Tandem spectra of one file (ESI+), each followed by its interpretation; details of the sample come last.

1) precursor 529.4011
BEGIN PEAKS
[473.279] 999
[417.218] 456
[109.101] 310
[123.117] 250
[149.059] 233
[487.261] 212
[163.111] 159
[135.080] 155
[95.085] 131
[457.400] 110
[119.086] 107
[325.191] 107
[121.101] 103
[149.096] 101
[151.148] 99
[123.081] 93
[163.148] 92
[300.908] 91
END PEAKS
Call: Fragments with one fitting formula: 163.148 C12H19+, 151.148 C11H19+, 123.117 C9H15+, 121.101 C9H13+, 119.086 C9H11+, 109.101 C8H13+, 95.085 C7H11+. Retention time: 32.0 min.

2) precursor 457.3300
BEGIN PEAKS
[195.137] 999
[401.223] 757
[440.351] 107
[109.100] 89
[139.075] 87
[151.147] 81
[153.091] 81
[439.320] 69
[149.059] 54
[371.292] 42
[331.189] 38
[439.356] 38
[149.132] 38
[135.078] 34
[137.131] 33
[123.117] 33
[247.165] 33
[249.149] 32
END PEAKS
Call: Ion formula probably C29H45O4+. A better scan would help confirm this. Retention time: 30.4 min.
Peak assignments: 109.100 C8H13+; 139.075 C8H11O2+; 149.059 C9H9O2+; 151.147 C11H19+; 153.091 C9H13O2+; 195.137 C12H19O2+; 371.292 C25H39O2+; 439.320 C29H43O3+

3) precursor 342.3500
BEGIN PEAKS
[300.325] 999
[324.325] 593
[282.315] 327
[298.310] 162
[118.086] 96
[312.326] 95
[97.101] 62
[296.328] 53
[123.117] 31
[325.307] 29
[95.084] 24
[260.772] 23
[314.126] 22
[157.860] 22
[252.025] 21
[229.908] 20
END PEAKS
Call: Fragments with one fitting formula: 118.086 C5H12NO2+, 97.101 C7H13+. Retention time: 30.9 min.

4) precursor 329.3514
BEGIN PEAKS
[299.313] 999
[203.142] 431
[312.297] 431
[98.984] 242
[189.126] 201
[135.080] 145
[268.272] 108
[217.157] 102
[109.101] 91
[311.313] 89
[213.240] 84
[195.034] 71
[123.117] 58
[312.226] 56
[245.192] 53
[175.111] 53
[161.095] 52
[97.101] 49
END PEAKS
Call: Fragments with one fitting formula: 123.117 C9H15+, 109.101 C8H13+. Retention time: 31.9 min.

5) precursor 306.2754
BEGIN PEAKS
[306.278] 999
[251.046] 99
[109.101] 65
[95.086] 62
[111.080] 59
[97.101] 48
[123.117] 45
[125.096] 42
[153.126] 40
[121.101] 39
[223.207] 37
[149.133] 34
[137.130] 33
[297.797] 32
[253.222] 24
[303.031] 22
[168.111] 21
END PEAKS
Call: Ion formula probably C20H36NO+. Retention time: 30.8 min.
Peak assignments: 95.086 C7H11+; 97.101 C7H13+; 109.101 C8H13+; 111.080 C7H11O+; 121.101 C9H13+; 123.117 C9H15+; 125.096 C8H13O+; 149.133 C11H17+; 153.126 C10H17O+; 223.207 C15H27O+; 306.278 C20H36NO+ (precursor)

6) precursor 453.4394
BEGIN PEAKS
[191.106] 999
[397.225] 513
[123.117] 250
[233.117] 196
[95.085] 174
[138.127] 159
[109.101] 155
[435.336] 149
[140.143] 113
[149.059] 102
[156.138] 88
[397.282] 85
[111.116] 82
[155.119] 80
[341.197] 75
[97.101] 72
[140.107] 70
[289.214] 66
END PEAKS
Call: Ion formula probably C28H57N2O2+. This ion alone may not settle the call. Retention time: 30.9 min.

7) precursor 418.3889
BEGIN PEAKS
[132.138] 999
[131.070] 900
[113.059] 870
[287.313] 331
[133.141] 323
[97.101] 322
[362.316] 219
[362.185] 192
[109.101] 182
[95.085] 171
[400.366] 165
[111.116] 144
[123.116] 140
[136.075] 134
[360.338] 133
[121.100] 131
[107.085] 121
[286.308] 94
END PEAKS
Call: Ranked ion formulas (unconfirmed): C24H52NO4+ (71% of fragment height). Fragments with one fitting formula: 132.138 C7H18NO+, 123.116 C9H15+, 121.100 C9H13+, 111.116 C8H15+, 109.101 C8H13+, 107.085 C8H11+, 97.101 C7H13+, 95.085 C7H11+. Retention time: 31.9 min.

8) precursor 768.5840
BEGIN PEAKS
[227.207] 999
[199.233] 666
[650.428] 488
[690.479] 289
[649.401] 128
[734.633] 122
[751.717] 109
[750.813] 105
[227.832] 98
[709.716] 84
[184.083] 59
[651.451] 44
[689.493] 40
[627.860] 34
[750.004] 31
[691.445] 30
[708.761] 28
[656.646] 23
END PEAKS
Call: The ion is C40H82NO12+. A better scan would help confirm this. Some main peaks are unassigned, so the spectrum may be mixed. Retention time: 32.0 min.

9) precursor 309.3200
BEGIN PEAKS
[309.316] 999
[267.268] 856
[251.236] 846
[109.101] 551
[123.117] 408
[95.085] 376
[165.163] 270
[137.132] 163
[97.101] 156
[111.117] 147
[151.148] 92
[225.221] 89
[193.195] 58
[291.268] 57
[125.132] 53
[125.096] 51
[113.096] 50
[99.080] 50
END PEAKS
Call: Fragments with one fitting formula: 109.101 C8H13+, 97.101 C7H13+, 95.085 C7H11+. Retention time: 31.4 min.

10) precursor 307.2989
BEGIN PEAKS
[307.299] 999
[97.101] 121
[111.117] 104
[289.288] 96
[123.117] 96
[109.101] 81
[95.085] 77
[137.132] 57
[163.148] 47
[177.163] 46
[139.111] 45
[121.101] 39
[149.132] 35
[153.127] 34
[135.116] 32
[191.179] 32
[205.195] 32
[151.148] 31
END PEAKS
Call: The ion is C21H39O+. Retention time: 31.8 min.
Peak assignments: 95.085 C7H11+; 97.101 C7H13+; 109.101 C8H13+; 111.117 C8H15+; 121.101 C9H13+; 123.117 C9H15+; 135.116 C10H15+; 137.132 C10H17+; 139.111 C9H15O+; 149.132 C11H17+; 151.148 C11H19+; 153.127 C10H17O+; 163.148 C12H19+; 177.163 C13H21+; 191.179 C14H23+; 205.195 C15H25+; 289.288 C21H37+; 307.299 C21H39O+ (precursor)

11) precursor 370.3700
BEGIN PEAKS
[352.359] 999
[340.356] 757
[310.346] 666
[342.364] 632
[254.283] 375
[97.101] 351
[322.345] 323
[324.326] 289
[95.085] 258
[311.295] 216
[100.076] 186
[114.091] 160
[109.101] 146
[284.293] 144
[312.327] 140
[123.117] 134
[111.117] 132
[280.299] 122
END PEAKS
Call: Ion C23H48NO2+, likely [M+H]+ of C23H47NO2; structure open. Retention time: 31.8 min.
Peak assignments: 95.085 C7H11+; 97.101 C7H13+; 100.076 C5H10NO+; 109.101 C8H13+; 111.117 C8H15+; 114.091 C6H12NO+; 123.117 C9H15+; 254.283 C17H36N+; 280.299 C19H38N+; 284.293 C18H38NO+; 310.346 C21H44N+; 311.295 C20H39O2+; 312.327 C20H42NO+; 322.345 C22H44N+; 324.326 C21H42NO+; 340.356 C22H46NO+; 352.359 C23H46NO+

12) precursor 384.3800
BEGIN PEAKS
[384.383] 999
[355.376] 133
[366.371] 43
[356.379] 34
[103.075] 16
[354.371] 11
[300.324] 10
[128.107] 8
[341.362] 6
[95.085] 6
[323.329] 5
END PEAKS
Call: Ion formula probably C24H50NO2+. Retention time: 31.8 min.

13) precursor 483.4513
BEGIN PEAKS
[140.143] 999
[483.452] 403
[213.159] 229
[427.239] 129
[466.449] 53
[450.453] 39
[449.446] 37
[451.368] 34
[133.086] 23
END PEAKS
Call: Ranked ion formulas (unconfirmed): C29H59N2O3+ (76% of fragment height). Fragments with one fitting formula: 140.143 C9H18N+. Retention time: 31.2 min.

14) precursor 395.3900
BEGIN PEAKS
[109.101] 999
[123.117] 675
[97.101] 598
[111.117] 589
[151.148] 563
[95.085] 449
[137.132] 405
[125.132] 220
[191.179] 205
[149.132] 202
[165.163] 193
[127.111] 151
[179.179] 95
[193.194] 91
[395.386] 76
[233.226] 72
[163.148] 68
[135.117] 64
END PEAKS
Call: Ion C26H51O2+, likely [M+H]+ of C26H50O2; structure open. Retention time: 30.8 min.
Peak assignments: 95.085 C7H11+; 97.101 C7H13+; 109.101 C8H13+; 111.117 C8H15+; 123.117 C9H15+; 125.132 C9H17+; 127.111 C8H15O+; 135.117 C10H15+; 137.132 C10H17+; 149.132 C11H17+; 151.148 C11H19+; 163.148 C12H19+; 165.163 C12H21+; 179.179 C13H23+; 191.179 C14H23+; 193.194 C14H25+; 395.386 C26H51O2+ (precursor)

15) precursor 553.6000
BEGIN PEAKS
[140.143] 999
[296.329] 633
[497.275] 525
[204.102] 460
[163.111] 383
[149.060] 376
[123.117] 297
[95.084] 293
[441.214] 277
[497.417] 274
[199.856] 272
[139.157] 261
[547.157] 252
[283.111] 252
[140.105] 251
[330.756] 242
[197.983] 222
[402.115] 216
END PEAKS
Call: Fragments with one fitting formula: 140.143 C9H18N+, 123.117 C9H15+. Retention time: 31.1 min.

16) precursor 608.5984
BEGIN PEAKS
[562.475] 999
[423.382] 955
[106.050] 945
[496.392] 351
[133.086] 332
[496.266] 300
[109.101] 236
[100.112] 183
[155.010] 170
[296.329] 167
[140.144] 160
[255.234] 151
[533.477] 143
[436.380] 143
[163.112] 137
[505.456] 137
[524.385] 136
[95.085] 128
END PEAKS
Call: Ion formula probably C39H78NO3+. A better scan would help confirm this. Retention time: 32.0 min.
Peak assignments: 95.085 C7H11+; 100.112 C6H14N+; 106.050 C3H8NO3+; 109.101 C8H13+; 140.144 C9H18N+; 163.112 C11H15O+; 296.329 C20H42N+; 423.382 C27H51O3+

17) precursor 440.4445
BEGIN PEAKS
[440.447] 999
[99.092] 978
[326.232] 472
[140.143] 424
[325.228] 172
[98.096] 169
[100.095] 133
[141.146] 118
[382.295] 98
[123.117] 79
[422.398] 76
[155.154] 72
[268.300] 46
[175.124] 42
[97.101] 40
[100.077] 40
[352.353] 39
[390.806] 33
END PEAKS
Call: Ion formula probably C28H58NO2+. A better scan would help confirm this. Retention time: 30.9 min.

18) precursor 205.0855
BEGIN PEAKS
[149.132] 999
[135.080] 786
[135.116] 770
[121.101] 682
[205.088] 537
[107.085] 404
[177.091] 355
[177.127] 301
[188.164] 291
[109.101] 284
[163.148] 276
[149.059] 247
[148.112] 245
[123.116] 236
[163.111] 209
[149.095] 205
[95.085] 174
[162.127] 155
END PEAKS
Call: The ion is C12H13O3+. Retention time: 31.7 min.

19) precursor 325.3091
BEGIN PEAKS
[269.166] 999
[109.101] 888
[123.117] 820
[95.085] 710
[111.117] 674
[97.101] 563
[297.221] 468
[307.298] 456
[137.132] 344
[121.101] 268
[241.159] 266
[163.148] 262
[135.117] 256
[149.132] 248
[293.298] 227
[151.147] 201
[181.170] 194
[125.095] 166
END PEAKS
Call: Ion C21H41O2+, likely [M+H]+ of C21H40O2; structure open. Retention time: 31.0 min.
Peak assignments: 95.085 C7H11+; 97.101 C7H13+; 109.101 C8H13+; 111.117 C8H15+; 121.101 C9H13+; 123.117 C9H15+; 125.095 C8H13O+; 135.117 C10H15+; 137.132 C10H17+; 149.132 C11H17+; 151.147 C11H19+; 163.148 C12H19+; 307.298 C21H39O+

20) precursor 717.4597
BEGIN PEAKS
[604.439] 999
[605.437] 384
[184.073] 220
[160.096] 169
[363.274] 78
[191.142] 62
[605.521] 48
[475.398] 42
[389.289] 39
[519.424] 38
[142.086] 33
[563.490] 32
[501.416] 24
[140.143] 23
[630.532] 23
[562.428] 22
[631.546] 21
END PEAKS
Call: Ion formula probably C42H61N4O6+. A better scan would help confirm this. Retention time: 32.0 min.

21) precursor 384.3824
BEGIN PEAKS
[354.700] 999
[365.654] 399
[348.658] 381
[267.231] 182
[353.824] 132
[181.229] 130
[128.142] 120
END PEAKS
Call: Ion formula probably C24H50NO2+. Some main peaks are unassigned, so the spectrum may be mixed. Retention time: 30.7 min.

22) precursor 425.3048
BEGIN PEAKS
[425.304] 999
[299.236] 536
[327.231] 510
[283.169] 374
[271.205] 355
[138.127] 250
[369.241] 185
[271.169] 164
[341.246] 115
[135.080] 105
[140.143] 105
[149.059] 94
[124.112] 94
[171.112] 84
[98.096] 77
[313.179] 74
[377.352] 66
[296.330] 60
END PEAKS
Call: Precursor loses C4H8 to 369.241. Fragments with one fitting formula: 140.143 C9H18N+, 138.127 C9H16N+, 124.112 C8H14N+, 98.096 C6H12N+. Retention time: 31.1 min.

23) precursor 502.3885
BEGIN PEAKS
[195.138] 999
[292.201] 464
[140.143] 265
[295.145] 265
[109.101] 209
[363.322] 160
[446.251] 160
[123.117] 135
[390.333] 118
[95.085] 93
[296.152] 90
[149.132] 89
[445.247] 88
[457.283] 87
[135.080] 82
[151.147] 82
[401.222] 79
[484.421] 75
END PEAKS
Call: Ranked ion formulas (unconfirmed): C31H52NO4+ (61% of fragment height). If C31H52NO4+: fragment formulas: 390.333 C25H44NO2+, 195.138 C12H19O2+, 151.147 C11H19+, 149.132 C11H17+, 140.143 C9H18N+, 135.080 C9H11O+, 123.117 C9H15+, 109.101 C8H13+, 95.085 C7H11+. Retention time: 30.5 min.

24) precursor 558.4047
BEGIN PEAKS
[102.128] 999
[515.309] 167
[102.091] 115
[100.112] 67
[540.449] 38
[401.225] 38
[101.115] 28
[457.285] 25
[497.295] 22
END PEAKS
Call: Fragments with one fitting formula: 102.128 C6H16N+, 100.112 C6H14N+. Retention time: 31.6 min.

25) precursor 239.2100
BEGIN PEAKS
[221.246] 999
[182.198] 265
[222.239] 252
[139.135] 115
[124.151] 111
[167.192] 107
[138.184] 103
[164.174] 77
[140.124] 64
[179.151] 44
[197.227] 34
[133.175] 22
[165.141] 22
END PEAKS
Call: The ion is C14H27N2O+. A better scan would help confirm this. Some main peaks are unassigned, so the spectrum may be mixed. Retention time: 31.2 min.

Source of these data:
Organism or sample type: Homo sapiens
Acquired on: LTQ Orbitrap Velos
Material: primary human airway epithelial cells
Treatment: mock infection
Method: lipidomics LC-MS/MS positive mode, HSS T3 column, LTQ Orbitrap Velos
Time: 0 h
Dataset: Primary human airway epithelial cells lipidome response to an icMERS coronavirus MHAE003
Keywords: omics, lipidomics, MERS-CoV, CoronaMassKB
